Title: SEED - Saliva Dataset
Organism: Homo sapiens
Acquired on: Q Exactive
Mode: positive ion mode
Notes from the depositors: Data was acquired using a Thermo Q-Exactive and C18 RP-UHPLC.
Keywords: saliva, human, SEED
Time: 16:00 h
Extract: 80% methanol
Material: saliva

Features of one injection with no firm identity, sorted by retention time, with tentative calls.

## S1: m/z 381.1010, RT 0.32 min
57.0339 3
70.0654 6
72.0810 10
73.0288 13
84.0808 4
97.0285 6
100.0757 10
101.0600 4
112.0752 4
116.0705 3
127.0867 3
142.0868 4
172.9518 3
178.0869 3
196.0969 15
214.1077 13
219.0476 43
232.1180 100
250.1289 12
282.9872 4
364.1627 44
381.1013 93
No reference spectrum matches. No confident formula. Mass differences fit C6H10O5 to 219.0476. Small ions: 100.0757 C5H10NO+, 97.0285 C5H5O2+, 73.0288 C3H5O2+, 72.0810 C4H10N+, 70.0654 C4H8N+.

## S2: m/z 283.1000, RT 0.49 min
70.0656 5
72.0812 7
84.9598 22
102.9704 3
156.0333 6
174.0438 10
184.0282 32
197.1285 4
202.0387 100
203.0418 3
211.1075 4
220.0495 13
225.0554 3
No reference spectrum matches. No confident formula. Small ions: 72.0812 C4H10N+, 70.0656 C4H8N+.

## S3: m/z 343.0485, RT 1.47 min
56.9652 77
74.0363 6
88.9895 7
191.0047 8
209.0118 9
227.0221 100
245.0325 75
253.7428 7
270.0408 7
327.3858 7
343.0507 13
Likely calcium adduct ion: CaC16H15O6+. Confidence 0.61.

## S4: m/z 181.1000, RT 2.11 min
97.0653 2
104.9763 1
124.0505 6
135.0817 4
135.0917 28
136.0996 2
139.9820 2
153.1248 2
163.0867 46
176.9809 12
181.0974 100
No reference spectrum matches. No confident formula.

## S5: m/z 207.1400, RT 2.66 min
84.9599 59
95.0857 70 [C7H11+]
107.0854 18 [C8H11+]
119.0859 19 [C9H11+ loss of C4H8O2]
121.1013 17 [C9H13+ loss of C4H6O2]
123.0804 75 [C8H11O+ loss of C5H8O]
147.0448 12
147.0806 14 [C10H11O+ loss of C3H8O]
147.1168 22 [C11H15+ loss of C2H4O2]
149.0597 67 [C9H9O2+ loss of C4H10]
149.0962 28 [C10H13O+ loss of C3H6O]
151.0391 100
161.0600 18
161.0968 13 [C11H13O+ loss of C2H6O]
161.1323 26 [C12H17+ loss of CH2O2]
165.1275 16 [C11H17O+ loss of C2H2O]
179.0701 52
184.9691 69
189.0547 18
189.1271 21 [C13H17O+ loss of H2O]
207.1378 65 [C13H19O2+ (precursor)]
The ion is C13H19O2+. Confidence 0.90.

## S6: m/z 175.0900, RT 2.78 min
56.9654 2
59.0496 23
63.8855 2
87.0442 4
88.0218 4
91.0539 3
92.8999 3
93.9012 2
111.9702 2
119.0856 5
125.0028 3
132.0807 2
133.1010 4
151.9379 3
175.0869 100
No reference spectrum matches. No confident formula. Small ions: 59.0496 C3H7O+.

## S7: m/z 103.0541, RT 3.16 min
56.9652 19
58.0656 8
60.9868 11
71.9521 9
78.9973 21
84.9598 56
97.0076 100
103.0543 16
Ion formula probably C8H7+. May be an in-source fragment. Some main peaks are unassigned, so the spectrum may be mixed.

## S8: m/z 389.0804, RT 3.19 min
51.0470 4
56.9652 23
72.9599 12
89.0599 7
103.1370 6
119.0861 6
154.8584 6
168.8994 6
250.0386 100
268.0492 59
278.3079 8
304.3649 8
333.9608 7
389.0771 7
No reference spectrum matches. No confident formula. Small ions: 119.0861 C9H11+, 89.0599 C4H9O2+.

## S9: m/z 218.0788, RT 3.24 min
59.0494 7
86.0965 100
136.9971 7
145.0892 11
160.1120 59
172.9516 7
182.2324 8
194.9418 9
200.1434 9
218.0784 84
Ion formula probably C10H13NNaO3+. Another ion of the same compound would help confirm this.

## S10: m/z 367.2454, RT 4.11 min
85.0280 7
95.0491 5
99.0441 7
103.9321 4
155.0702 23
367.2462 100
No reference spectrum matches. Candidate ion formulas, none certain: C19H36NaO5+ (score 0.11, explains 86%). Small ions: 155.0702 C8H11O3+, 99.0441 C5H7O2+, 95.0491 C6H7O+, 85.0280 C4H5O2+.

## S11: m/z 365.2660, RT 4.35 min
89.0597 37
90.0396 4
93.0701 4 [C7H9+]
112.8665 3
121.0647 38 [C8H9O+]
133.0860 5
165.0913 6 [C10H13O2+]
174.2057 4
183.0566 3
365.2668 100 [C20H38NaO4+ (precursor)]
A weak lead: MG 17:1, C20H38O4, [M+Na]+. Confidence 0.63.

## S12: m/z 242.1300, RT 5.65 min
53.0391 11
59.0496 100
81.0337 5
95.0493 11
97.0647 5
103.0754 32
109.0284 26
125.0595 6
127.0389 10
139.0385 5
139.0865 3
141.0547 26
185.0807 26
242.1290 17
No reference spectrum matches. No confident formula. Small ions: 95.0493 C6H7O+, 81.0337 C5H5O+, 59.0496 C3H7O+, 53.0391 C4H5+.

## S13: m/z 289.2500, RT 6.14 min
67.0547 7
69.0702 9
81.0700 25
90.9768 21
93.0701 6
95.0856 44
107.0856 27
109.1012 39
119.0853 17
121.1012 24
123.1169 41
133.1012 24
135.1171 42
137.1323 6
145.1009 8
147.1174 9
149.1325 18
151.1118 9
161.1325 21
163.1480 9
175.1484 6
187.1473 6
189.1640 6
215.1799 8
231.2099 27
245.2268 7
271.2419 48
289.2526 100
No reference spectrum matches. No confident formula. Small ions: 137.1323 C10H17+, 123.1169 C9H15+, 109.1012 C8H13+, 95.0856 C7H11+, 81.0700 C6H9+, 69.0702 C5H9+, 67.0547 C5H7+.

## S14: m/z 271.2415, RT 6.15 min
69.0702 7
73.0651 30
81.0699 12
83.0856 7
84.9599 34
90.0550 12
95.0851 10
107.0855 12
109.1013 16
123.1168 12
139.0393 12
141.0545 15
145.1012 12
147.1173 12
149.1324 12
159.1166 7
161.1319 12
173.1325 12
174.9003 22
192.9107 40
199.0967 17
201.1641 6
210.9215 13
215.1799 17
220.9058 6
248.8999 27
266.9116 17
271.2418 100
Ion formula probably C20H31+.

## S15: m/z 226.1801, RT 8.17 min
55.0546 16 [C4H7+]
57.0340 6 [C3H5O+]
67.0545 33 [C5H7+]
69.0701 12 [C5H9+]
79.0545 15 [C6H7+]
81.0700 94 [C6H9+]
83.0856 14 [C6H11+]
90.9767 100
91.0543 12 [C7H7+]
93.0699 18 [C7H9+]
94.0101 8
95.0857 69 [C7H11+]
97.1012 15 [C7H13+]
107.0856 48 [C8H11+]
109.0645 8 [C7H9O+]
109.1013 10 [C8H13+]
121.1011 28 [C9H13+]
131.0854 18 [C10H11+ loss of C3H13NO2]
147.1169 13 [C11H15+ loss of C2H9NO2]
149.1320 8 [C11H17+ loss of C2H7NO2]
163.1485 33 [C12H19+ loss of CH5NO2]
173.1326 67 [C13H17+ loss of 2 H2O + NH3]
174.1924 7
180.1749 32 [C12H22N+ loss of CH2O2]
191.1436 13 [C13H19O+ loss of H2O + NH3]
208.1200 8
209.1542 10 [C13H21O2+ loss of NH3]
226.1800 63 [C13H24NO2+ (precursor)]
The ion is C13H24NO2+. Confidence 1.00.

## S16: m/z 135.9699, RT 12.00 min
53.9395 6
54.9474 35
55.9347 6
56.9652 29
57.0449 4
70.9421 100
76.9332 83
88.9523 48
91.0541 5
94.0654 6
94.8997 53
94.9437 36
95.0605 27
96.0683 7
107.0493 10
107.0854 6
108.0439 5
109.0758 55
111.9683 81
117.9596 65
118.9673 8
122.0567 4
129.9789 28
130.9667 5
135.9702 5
Reads as inorganic or metal-containing ion. Confidence 0.80.
